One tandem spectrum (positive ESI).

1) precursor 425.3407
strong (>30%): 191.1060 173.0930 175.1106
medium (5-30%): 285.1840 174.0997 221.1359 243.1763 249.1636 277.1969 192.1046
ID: Ion formula C29H45O2+; adduct and structure open. Retention time: 523 s.

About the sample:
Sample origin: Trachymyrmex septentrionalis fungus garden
Instrument: maXis
Extract: dichloromethane/methanol
Material: fungus garden
Method: C18 reversed phase, ESI, maXis Q-TOF
Project: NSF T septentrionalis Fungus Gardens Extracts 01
